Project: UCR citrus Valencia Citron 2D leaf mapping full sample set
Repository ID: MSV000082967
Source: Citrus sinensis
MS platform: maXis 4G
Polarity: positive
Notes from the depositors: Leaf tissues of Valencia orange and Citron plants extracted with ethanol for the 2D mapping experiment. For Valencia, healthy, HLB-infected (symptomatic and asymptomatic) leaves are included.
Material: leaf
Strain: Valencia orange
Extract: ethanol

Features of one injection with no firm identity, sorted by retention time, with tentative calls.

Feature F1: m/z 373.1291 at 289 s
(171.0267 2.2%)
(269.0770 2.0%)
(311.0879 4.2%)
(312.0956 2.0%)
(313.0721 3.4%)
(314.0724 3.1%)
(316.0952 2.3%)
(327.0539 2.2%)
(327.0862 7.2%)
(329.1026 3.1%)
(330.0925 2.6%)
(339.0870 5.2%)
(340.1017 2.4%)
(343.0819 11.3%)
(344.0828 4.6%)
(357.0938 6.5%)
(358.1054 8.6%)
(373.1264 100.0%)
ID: [M+H]+ of C20H20O7; probably Sinensetin, COc1ccc(-c2cc(=O)c3c(OC)c(OC)c(OC)cc3o2)cc1OC or a near isomer.
Peak formulas, by exact mass: 373.1264 C20H21O7+ precursor; 357.0938 C19H17O7+; 343.0819 C18H15O7+; 339.0870 C19H15O6+; 329.1026 C18H17O6+; 327.0862 C18H15O6+; 313.0721 C17H13O6+; 311.0879 C18H15O5+
Possible structures for C20H20O7 [M+H]+ (probability): Sinensetin, COc1ccc(-c2cc(=O)c3c(OC)c(OC)c(OC)cc3o2)cc1OC (48%); COc1ccc(-c2cc(=O)c3cc(OC)c(OC)c(OC)c3o2)cc1OC (5%); 7,8,3',4',5'-pentamethoxyflavone, COc1cc(-c2cc(=O)c3ccc(OC)c(OC)c3o2)cc(OC)c1OC (4%); other (43%)

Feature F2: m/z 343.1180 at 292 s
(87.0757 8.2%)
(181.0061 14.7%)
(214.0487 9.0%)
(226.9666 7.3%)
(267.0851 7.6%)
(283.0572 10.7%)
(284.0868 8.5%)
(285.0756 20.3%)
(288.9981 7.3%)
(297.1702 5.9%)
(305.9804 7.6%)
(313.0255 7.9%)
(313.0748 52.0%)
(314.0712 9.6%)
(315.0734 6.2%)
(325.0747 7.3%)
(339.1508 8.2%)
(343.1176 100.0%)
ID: Likely formula C19H18O6 ([M+H]+, ion C19H19O6+).

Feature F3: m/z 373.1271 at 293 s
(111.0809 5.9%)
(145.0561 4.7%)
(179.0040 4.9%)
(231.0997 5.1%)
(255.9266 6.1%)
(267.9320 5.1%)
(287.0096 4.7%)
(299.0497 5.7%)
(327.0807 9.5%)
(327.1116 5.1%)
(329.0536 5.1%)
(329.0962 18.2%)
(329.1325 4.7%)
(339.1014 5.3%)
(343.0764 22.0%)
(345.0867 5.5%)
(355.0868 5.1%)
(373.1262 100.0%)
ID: Likely formula C20H20O7 ([M+H]+, ion C20H21O7+).
